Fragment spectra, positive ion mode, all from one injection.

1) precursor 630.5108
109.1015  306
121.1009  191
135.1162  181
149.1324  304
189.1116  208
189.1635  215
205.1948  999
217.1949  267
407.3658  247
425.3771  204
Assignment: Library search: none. No formula scored well. Fragments with one fitting formula: 149.1324 C11H17+, 135.1162 C10H15+, 121.1009 C9H13+, 109.1015 C8H13+. tR 8.0 min.

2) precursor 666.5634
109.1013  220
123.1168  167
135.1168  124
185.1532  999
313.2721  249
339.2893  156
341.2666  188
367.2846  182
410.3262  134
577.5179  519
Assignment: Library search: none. No formula scored well. Fragments with one fitting formula: 135.1168 C10H15+, 123.1168 C9H15+, 109.1013 C8H13+. tR 8.1 min.

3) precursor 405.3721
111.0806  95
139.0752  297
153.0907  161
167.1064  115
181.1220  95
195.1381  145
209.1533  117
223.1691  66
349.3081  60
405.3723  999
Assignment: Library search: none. No formula scored well. Fragments with one fitting formula: 111.0806 C7H11O+. tR 8.4 min.

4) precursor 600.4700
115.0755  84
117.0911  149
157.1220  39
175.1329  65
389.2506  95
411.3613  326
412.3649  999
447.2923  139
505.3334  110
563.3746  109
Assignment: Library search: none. No formula scored well. Fragments with one fitting formula: 117.0911 C6H13O2+, 115.0755 C6H11O2+. tR 8.3 min.

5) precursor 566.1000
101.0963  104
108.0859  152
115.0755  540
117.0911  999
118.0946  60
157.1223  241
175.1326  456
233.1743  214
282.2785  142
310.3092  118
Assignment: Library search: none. No formula scored well. Fragments with one fitting formula: 157.1223 C9H17O2+, 117.0911 C6H13O2+, 115.0755 C6H11O2+, 101.0963 C6H13O+. tR 8.0 min.

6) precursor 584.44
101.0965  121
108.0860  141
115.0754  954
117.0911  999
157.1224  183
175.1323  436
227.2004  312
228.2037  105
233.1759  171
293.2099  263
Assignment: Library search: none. No formula scored well. Fragments with one fitting formula: 157.1224 C9H17O2+, 117.0911 C6H13O2+, 115.0754 C6H11O2+, 101.0965 C6H13O+. tR 8.2 min.

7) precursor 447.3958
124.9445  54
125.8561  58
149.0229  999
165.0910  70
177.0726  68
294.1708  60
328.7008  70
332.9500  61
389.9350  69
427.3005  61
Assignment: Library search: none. No formula scored well. tR 8.5 min.

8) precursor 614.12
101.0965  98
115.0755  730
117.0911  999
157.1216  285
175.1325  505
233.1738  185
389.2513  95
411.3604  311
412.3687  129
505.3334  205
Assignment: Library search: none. No formula scored well. Fragments with one fitting formula: 117.0911 C6H13O2+, 115.0755 C6H11O2+, 101.0965 C6H13O+. tR 8.4 min.

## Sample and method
The study covers: Homo sapiens, Felis catus
Mass spectrometer: qExactive
Method: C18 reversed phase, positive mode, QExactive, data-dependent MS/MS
Extract: 70% methanol swab extract
Project: Fermentation Festival Samples GNPS
